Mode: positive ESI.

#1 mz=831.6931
[87.0440, 7] "C4H7O2+";[104.1091, 8];[117.0898, 9] "C6H13O2+";[121.1008, 8] "C9H13+";[124.9969, 8] "C4HN2O3+";[144.0639, 6];[145.0845, 7];[157.1288, 9];[184.0722, 100] "C5H15NO4P+";[241.1300, 7];[264.2770, 6];[382.2575, 7];[382.3197, 6];[413.1972, 6];[445.2863, 6];[461.2661, 8];[575.5014, 6];[580.5482, 7];[599.9813, 7];[604.8994, 8];[620.5265, 6];[631.6379, 8] "C43H83O2+";[690.6581, 7] "C41H89NO4P+";[691.6507, 7];[809.4862, 6];[811.0197, 6];[813.6995, 7];[829.3218, 9]
Interpretation: Ion formula probably C47H96N2O7P+. Elutes at 7.9 min.

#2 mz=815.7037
[65.9802, 6];[96.0781, 8];[135.0014, 7];[146.9821, 8];[157.1287, 6];[184.0736, 100] "C5H15NO4P+";[185.0777, 10];[186.0802, 6];[207.9907, 7];[262.9535, 6];[264.2897, 9];[308.2944, 9] "C20H38NO+";[517.3770, 6] "C27H54N2O5P+";[547.2258, 7];[548.2586, 6];[557.2128, 5];[563.3437, 8];[572.5006, 7];[659.3625, 6];[678.9275, 5];[697.4635, 6];[702.1298, 7];[732.9315, 5];[757.5262, 7];[760.4755, 6];[761.4625, 8];[813.5571, 6];[815.6974, 12] "precursor"
Interpretation: Probably SM 42:1;O2, C47H95N2O6P, as [M+H]+. Elutes at 8.0 min.

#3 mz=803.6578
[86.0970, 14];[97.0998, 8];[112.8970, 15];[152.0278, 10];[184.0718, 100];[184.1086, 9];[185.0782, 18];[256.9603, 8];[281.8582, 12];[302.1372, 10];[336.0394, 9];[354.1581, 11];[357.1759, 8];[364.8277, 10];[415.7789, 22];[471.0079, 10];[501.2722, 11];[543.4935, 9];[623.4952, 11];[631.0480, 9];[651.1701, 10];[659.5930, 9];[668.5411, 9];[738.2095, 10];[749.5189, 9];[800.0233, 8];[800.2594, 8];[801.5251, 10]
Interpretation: Ion formula probably C45H92N2O7P+. This scan alone may not settle the call. Elutes at 8.0 min.

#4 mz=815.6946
[75.9269, 7];[86.1006, 7];[95.0879, 6];[125.0034, 11];[146.9821, 4];[184.0741, 100] "C5H15NO4P+";[185.0746, 18];[185.9743, 5];[186.0746, 7];[219.1022, 6] "C13H15O3+";[268.2631, 7] "C17H34NO+";[315.0497, 6];[365.1427, 4];[422.2076, 6];[438.9743, 6];[578.5184, 9];[578.5710, 4];[635.5599, 7];[676.1589, 8];[676.6243, 4];[691.4985, 4];[721.5400, 6];[756.9818, 5];[771.5057, 4];[774.6174, 4];[775.5250, 4];[776.0178, 5];[779.4603, 5]
Interpretation: Probably SM 42:1;O2, C47H95N2O6P, as [M+H]+. Elutes at 8.1 min.

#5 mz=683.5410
[80.9455, 5];[83.0479, 8];[140.0599, 7];[147.0641, 5] "C6H11O4+";[163.0059, 6];[210.1450, 7];[225.1549, 5];[227.0919, 9] "C11H15O5+";[255.2108, 6] "C19H27+";[265.2666, 7];[278.9191, 10];[291.0324, 8];[318.1482, 6];[351.2502, 7];[353.2652, 100] "C19H38NaO4+";[353.3102, 9];[354.2697, 22];[355.2746, 8];[357.1496, 8];[439.2245, 5];[461.3170, 6];[473.2583, 8];[625.3037, 5];[627.3484, 5];[643.4324, 7];[680.3786, 8];[680.5031, 7];[683.5504, 5] "precursor"
Interpretation: Ion formula probably C38H76NaO8+. This scan alone may not settle the call. Elutes at 8.4 min.

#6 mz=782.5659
[67.0600, 5];[86.0988, 5];[97.0684, 6];[98.9854, 6] "H4O4P+";[134.1090, 5];[147.9864, 4];[151.1442, 6];[164.9914, 4];[184.0734, 100] "C5H15NO4P+";[185.0772, 6];[254.8710, 5];[275.0121, 4];[338.1707, 5] "C14H29NO6P+";[574.4755, 4];[575.4860, 5];[577.5153, 9];[597.4854, 5];[599.5013, 12] "C39H67O4+";[641.5981, 4];[661.6255, 5];[667.4858, 5] "C42H68O4P+";[698.4789, 5] "C38H69NO8P+ loss of C6H12";[722.4795, 6];[723.4917, 12] "C41H72O8P+ loss of C3H9N";[724.5058, 7];[725.5460, 6] "C42H78O7P+ loss of C2H3NO";[727.6187, 5];[775.9404, 5]
Interpretation: C44H81NO8P+; most likely C44H80NO8P as [M+H]+. No structure assigned. Likely class: Glycerophospholipids. Elutes at 8.5 min.

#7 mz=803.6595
[104.1112, 9];[142.9494, 9];[146.9755, 9];[156.9866, 6];[184.0741, 100] "C5H15NO4P+";[184.1059, 9];[185.0771, 17];[203.0621, 8];[231.9523, 7];[256.9634, 7];[297.0074, 7];[306.2872, 11];[377.0825, 7];[467.3737, 7];[496.3499, 9];[606.5573, 6];[650.5107, 9] "C35H73NO7P+";[659.6023, 7];[661.6072, 7];[662.6215, 9] "C39H85NO4P+";[666.4918, 7];[686.6147, 8];[722.5390, 8];[748.5394, 7];[768.4433, 7];[801.6779, 17];[801.7726, 9];[803.6560, 9] "precursor"
Interpretation: Ion formula probably C45H92N2O7P+. This scan alone may not settle the call. Elutes at 8.5 min.

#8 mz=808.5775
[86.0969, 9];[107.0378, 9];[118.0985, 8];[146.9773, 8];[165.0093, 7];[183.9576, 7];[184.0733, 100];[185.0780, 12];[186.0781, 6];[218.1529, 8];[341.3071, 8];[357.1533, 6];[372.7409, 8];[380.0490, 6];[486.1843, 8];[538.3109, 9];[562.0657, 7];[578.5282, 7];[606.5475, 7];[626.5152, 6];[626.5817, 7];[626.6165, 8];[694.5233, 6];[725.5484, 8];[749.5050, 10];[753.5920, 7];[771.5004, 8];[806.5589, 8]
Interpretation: Losses from the precursor: C3H9N to 749.5050. Small ions: 118.0985 C4H12N3O+, 86.0969 C5H12N+. Elutes at 8.6 min.

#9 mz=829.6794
[81.0707, 8] "C6H9+";[125.0013, 7];[127.1484, 9] "C9H19+";[184.0736, 100] "C5H15NO4P+";[185.0832, 8];[186.2022, 8];[239.8905, 7];[264.2703, 7] "C18H34N+";[273.9253, 7];[283.0097, 7];[373.0020, 9];[383.2878, 7];[401.1319, 8];[421.2607, 7];[436.8073, 7];[546.1986, 9];[605.5640, 8];[617.5239, 7] "C36H74O5P+";[630.6250, 7];[645.4694, 7];[648.6061, 7];[666.9693, 9];[689.6324, 19];[690.6503, 12] "C41H89NO4P+";[748.0773, 7];[769.4780, 9];[794.6034, 8];[826.5299, 7]
Interpretation: Probably SM 42:2;O3, C47H93N2O7P, as [M+H]+. Elutes at 8.7 min.

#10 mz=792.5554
[98.1092, 9];[99.0645, 9];[102.1027, 12];[107.0851, 10] "C8H11+";[123.1149, 9];[125.0035, 10];[137.1323, 9] "C10H17+";[184.0739, 100] "C5H15NO4P+";[185.0734, 14];[193.0009, 9];[339.3012, 9];[341.3034, 7] "C21H41O3+";[446.8980, 7];[521.2726, 7];[605.5509, 16] "C39H73O4+";[606.5512, 15];[607.5532, 7];[610.4703, 8];[639.5705, 8] "C43H75O3+";[651.5411, 19];[652.5358, 7];[667.0256, 11];[671.5563, 10];[716.3967, 10];[722.5443, 7] "C42H77NO6P+ loss of C3H2O2";[788.5943, 10];[789.6163, 13];[790.5333, 10]
Interpretation: Ion formula probably C45H79NO8P+. Likely class: Glycerophospholipids. Elutes at 8.7 min.

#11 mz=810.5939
[99.8972, 7];[104.1071, 9] "C5H14NO+";[125.0013, 9];[125.1302, 7];[134.0791, 7];[142.9946, 8];[146.9852, 11] "C4H4O4P+";[184.0743, 100];[185.0732, 7];[207.9951, 9];[263.2502, 6];[268.9897, 8];[331.8546, 6];[345.1408, 7];[405.2390, 9];[407.0177, 6];[479.4231, 8];[552.5117, 6] "C38H66NO+";[578.5187, 7];[607.5516, 6];[625.5248, 10];[628.5886, 7] "C38H78NO5+";[673.6167, 8] "C44H81O4+";[690.6522, 6];[750.5206, 12];[756.5680, 6] "C46H79NO5P+ loss of 3 H2O";[764.4549, 7];[808.5848, 15]
Interpretation: A weak lead: PC 38:4, C46H84NO8P, [M+H]+. This scan alone may not settle the call. Elutes at 9.0 min.

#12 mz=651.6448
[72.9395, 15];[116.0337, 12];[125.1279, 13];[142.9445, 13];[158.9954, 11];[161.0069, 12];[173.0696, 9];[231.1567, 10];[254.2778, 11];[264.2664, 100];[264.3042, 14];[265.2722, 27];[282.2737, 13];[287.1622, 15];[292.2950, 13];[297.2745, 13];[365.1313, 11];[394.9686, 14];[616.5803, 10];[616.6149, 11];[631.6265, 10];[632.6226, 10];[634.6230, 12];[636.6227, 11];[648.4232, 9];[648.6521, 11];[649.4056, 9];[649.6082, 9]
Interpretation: Ion formula probably C42H84NO3+. What was isolated is the M+1 isotope of that ion. Elutes at 9.2 min.

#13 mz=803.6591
[80.9526, 11];[98.9834, 6] "H4O4P+";[124.9990, 6];[146.9790, 8];[147.0086, 9];[183.7824, 6];[184.0736, 100] "C5H15NO4P+";[184.0989, 7];[185.0770, 14];[265.2729, 7];[268.1427, 6];[283.2715, 6];[284.0051, 6];[313.2775, 15];[334.9251, 6];[353.2532, 8];[368.2832, 6];[371.1767, 8];[603.5159, 7];[621.4945, 8] "C33H70N2O6P+";[622.4832, 7] "C33H69NO7P+";[638.4197, 6];[662.6433, 8] "C43H84NO3+";[687.7141, 7];[746.4827, 11];[750.1935, 6];[801.6076, 7];[803.6644, 8] "precursor"
Interpretation: Ion formula probably C45H92N2O7P+. This scan alone may not settle the call. Elutes at 9.3 min.

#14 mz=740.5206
[97.1036, 19];[109.0986, 26];[112.8419, 20];[115.0721, 15];[120.9673, 36] "C2H2O4P+";[153.1596, 12];[164.0076, 53] "C2H8NNaO4P+";[165.0142, 13];[167.0736, 15];[184.0766, 26] "C12H10NO+";[200.0817, 12];[234.0002, 13];[260.1563, 12];[261.2219, 16] "C18H29O+";[267.2643, 13];[337.2681, 12];[337.3667, 14];[398.3970, 13] "C25H52NO2+";[556.5085, 13];[575.4940, 18];[577.5191, 28];[599.5150, 14];[601.5134, 35];[602.5383, 12];[603.5349, 100] "C37H72NaO4+";[695.4712, 12];[736.4167, 14];[740.5160, 12] "precursor"
Interpretation: A weak lead: PE 34:1, C39H76NO8P, [M+Na]+. Elutes at 9.5 min.

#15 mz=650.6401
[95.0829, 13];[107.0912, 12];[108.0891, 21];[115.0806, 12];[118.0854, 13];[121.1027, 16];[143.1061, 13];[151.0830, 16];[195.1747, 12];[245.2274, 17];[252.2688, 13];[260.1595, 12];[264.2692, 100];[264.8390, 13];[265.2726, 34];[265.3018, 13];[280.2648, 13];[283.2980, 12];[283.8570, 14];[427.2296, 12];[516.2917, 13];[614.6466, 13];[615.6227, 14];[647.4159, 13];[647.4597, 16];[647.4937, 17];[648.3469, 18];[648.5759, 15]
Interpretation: Ion formula probably C42H84NO3+. This scan alone may not settle the call. Much of the strong signal is not assigned to this ion. Elutes at 9.7 min.

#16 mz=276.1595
[104.0461, 10];[105.0481, 7];[130.0631, 8];[131.0830, 10];[133.0487, 6];[134.0583, 8];[142.0761, 7];[146.0598, 17] "C9H8NO+";[147.0698, 9];[159.8865, 8];[162.0352, 7];[168.0825, 4];[174.0517, 8];[175.0632, 100];[176.0652, 13];[179.9703, 10];[186.0557, 9];[188.0672, 24];[188.1005, 10];[201.0838, 9];[202.0876, 21] "C12H12NO2+ loss of C4H10O";[205.1010, 12] "C16H13+ loss of H9NO3";[229.1032, 7];[230.1120, 10];[231.1145, 8];[274.1801, 17];[274.2724, 7];[276.1599, 7] "precursor"
Interpretation: C16H22NO3+; most likely C16H21NO3 as [M+H]+. No structure assigned. This scan alone may not settle the call. Elutes at 9.8 min.

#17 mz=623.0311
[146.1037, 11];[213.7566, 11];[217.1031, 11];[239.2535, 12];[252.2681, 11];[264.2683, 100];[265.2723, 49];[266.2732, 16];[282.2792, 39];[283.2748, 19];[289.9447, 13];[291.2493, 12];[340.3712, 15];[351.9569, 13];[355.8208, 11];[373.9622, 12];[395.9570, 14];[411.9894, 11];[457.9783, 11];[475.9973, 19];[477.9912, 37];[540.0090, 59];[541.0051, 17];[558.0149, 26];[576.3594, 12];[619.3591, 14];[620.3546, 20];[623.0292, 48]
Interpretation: No annotation. Elutes at 9.8 min.

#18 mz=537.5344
[85.1020, 14] "C6H13+";[107.9653, 9];[147.0688, 9];[171.1217, 8];[175.0076, 9];[183.1335, 11];[184.9808, 7];[251.0738, 11];[254.9852, 8];[256.2660, 11];[264.2684, 8] "C18H34N+";[265.2762, 9];[281.2912, 16];[282.2781, 100] "C18H36NO+";[282.3204, 8];[283.2770, 11];[283.3217, 8];[284.2560, 8];[284.2937, 8] "C18H38NO+";[290.8051, 10];[299.3093, 14];[300.3122, 9];[308.8145, 11];[319.8131, 8];[349.1294, 8];[443.0276, 7];[478.3267, 9];[496.3219, 7]
Interpretation: Ion formula probably C34H69N2O2+. This scan alone may not settle the call. Elutes at 9.9 min.
Possible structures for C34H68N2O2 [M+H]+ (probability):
  24% N-[2-(hexadecanoylamino)ethyl]hexadecanamide, CCCCCCCCCCCCCCCC(=O)NCCNC(=O)CCCCCCCCCCCCCCC
  76% none of these

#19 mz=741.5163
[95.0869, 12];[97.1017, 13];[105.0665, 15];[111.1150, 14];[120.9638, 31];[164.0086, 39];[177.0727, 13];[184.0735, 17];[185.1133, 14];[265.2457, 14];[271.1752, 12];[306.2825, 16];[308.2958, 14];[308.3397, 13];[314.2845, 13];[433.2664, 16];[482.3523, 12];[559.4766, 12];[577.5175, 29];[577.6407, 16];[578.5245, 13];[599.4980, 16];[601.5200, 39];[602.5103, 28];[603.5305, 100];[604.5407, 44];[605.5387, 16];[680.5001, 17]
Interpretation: Small ions: 97.1017 C7H13+, 95.0869 C7H11+. Elutes at 9.9 min.

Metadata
MS platform: maXis
Study design: Cystic fibrosis bacterial and fungal isolates were grown in artificial sputum medium in plate format and profiled by LC-MS/MS. The design is a collection of isolates with blanks and mixed-culture controls, not a designed comparison.
Run type: blank
Project: CF Strains ASM Media
Tags: Cystic Fibrosis, isolates, pathogen
Accession: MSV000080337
